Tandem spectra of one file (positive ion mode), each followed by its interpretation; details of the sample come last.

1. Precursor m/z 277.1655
51.940; I=37
55.934; I=20
56.965; I=33
57.070; I=19 (C4H9+)
65.038; I=39 (C5H5+)
91.054; I=95 (C7H7+ loss of C7H14N4O2)
114.102; I=18 (C5H12N3+ loss of C9H9NO2)
119.049; I=60 (C8H7O+ loss of C6H14N4O)
147.044; I=100 (C9H7O2+ loss of C5H14N4)
208.883; I=17
235.169; I=26
Best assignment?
[M+H]+ of C14H20N4O2; best candidate, uncertain: Coumaroyl agmatine, NC(N)=NCCCCNC(=O)C=Cc1ccc(O)cc1. Class: Cinnamic acids and derivatives. Confidence 0.69.
Candidates for C14H20N4O2 [M+H]+, with the chance of each: Coumaroyl agmatine, NC(N)=NCCCCNC(=O)C=Cc1ccc(O)cc1 (0.69); something else (0.31)

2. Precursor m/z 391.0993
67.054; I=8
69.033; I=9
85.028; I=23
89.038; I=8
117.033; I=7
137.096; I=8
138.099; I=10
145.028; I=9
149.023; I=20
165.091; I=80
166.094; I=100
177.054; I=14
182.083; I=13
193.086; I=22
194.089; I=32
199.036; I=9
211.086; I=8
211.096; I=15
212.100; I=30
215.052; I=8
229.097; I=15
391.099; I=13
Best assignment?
The ion is C17H20NaO9+. This ion alone may not settle the call.

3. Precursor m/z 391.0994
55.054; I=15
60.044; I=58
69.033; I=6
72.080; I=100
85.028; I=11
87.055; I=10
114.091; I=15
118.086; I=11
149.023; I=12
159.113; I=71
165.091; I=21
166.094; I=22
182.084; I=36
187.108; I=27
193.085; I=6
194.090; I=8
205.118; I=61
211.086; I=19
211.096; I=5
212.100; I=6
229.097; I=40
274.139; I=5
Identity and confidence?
The ion is C17H20NaO9+. This ion alone may not settle the call. Some main peaks are unassigned, so the spectrum may be mixed.

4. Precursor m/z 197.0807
50.015; I=7
51.023; I=9 (C4H3+ loss of C6H10O4)
52.031; I=14
55.018; I=6 (C3H3O+ loss of C7H10O3)
55.934; I=4
65.038; I=25 (C5H5+ loss of C5H8O4)
67.054; I=4 (C5H7+ loss of C5H6O4)
73.028; I=12 (C3H5O2+ loss of C7H8O2)
91.054; I=8 (C7H7+ loss of C3H6O4)
95.049; I=8 (C6H7O+ loss of C4H6O3)
108.020; I=18 (C6H4O2+•)
151.039; I=100 (C8H7O3+ loss of C2H6O)
179.070; I=4 (C10H11O3+ loss of H2O)
Which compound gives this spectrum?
Likely formula C10H12O4 ([M+H]+, ion C10H13O4+). This scan alone may not settle the call. Confidence 0.89.
Candidates for C10H12O4 [M+H]+, with the chance of each: beta-Hydroxypropiovanillone, COc1cc(C(=O)CCO)ccc1O (0.21); 3-hydroxy-1-(3-hydroxy-4-methoxyphenyl)propan-1-one, COc1ccc(C(=O)CCO)cc1O (0.05); something else (0.74)

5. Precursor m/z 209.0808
51.023; I=12 (C4H3+ loss of C7H10O4)
53.038; I=12 (C4H5+ loss of C7H8O4)
55.018; I=100 (C3H3O+ loss of C8H10O3)
55.054; I=11 (C4H7+ loss of C7H6O4)
56.965; I=9
63.023; I=31 (C5H3+ loss of C6H10O4)
65.038; I=23 (C5H5+ loss of C6H8O4)
78.046; I=30 (C6H6+•)
79.054; I=18 (C6H7+ loss of C5H6O4)
89.038; I=54 (C7H5+ loss of C4H8O4)
91.054; I=38 (C7H7+ loss of C4H6O4)
93.070; I=10 (C7H9+ loss of C4H4O4)
95.049; I=39 (C6H7O+ loss of C5H6O3)
103.054; I=13 (C8H7+ loss of C3H6O4)
105.044; I=10
109.065; I=13 (C7H9O+ loss of C4H4O3)
117.033; I=17 (C8H5O+ loss of C3H8O3)
121.065; I=13 (C8H9O+ loss of C3H4O3)
135.044; I=9 (C8H7O2+ loss of C3H6O2)
145.028; I=39 (C9H5O2+ loss of C2H8O2)
149.060; I=25 (C9H9O2+ loss of C2H4O2)
177.054; I=23 (C10H9O3+ loss of CH4O)
What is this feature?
[M+H]+ of C11H12O4; probably Methyl ferulate, COC(=O)C=Cc1ccc(O)c(OC)c1 or a near isomer. Confidence 0.73.
Candidates for C11H12O4 [M+H]+, with the chance of each: Methyl ferulate, COC(=O)C=Cc1ccc(O)c(OC)c1 (0.35); COC(=O)C1=CC2CC1C=C2C(=O)OC (0.04); COC(=O)C1=CCC2C(C(=O)OC)=CC12 (0.04); something else (0.57)

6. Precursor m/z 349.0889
147.044; I=29 (C9H7O2+)
177.054; I=28 (C10H9O3+ loss of C5H9NaO5)
181.049; I=33 (C9H9O4+ loss of C6H9NaO4)
185.042; I=100 (C6H10NaO5+ loss of C9H8O3)
187.036; I=33 (C9H8NaO3+ loss of C6H10O5)
349.090; I=61 (C15H18NaO8+ precursor)
What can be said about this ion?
Tentatively Coumaroyl Hexoside, O=C(C=Cc1ccc(O)cc1)OC1OC(CO)C(O)C(O)C1O or a related isomer (C15H18O8, [M+Na]+). Confidence 0.65.
Candidates for C15H18O8 [M+Na]+, with the chance of each: Coumaroyl Hexoside, O=C(C=Cc1ccc(O)cc1)OC1OC(CO)C(O)C(O)C1O (0.43); O=C(O)C=Cc1ccc(OC2OC(CO)C(O)C(O)C2O)cc1 (0.04); something else (0.53)

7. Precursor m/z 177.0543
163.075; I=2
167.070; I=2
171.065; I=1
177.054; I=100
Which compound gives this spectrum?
Best ion formula, uncertain: C10H9O3+. May be an in-source fragment.

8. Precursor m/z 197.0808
50.015; I=8
51.023; I=9 (C4H3+ loss of C6H10O4)
52.031; I=15
55.018; I=7 (C3H3O+ loss of C7H10O3)
63.023; I=4 (C5H3+ loss of C5H10O4)
65.038; I=24 (C5H5+ loss of C5H8O4)
67.054; I=5 (C5H7+ loss of C5H6O4)
73.028; I=9 (C3H5O2+ loss of C7H8O2)
91.054; I=7 (C7H7+ loss of C3H6O4)
95.049; I=8 (C6H7O+ loss of C4H6O3)
108.020; I=20 (C6H4O2+•)
151.039; I=100 (C8H7O3+ loss of C2H6O)
Which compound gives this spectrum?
Likely formula C10H12O4 ([M+H]+, ion C10H13O4+). This scan alone may not settle the call. Confidence 0.89.
Candidates for C10H12O4 [M+H]+, with the chance of each: beta-Hydroxypropiovanillone, COc1cc(C(=O)CCO)ccc1O (0.21); 3-hydroxy-1-(3-hydroxy-4-methoxyphenyl)propan-1-one, COc1ccc(C(=O)CCO)cc1O (0.05); something else (0.74)
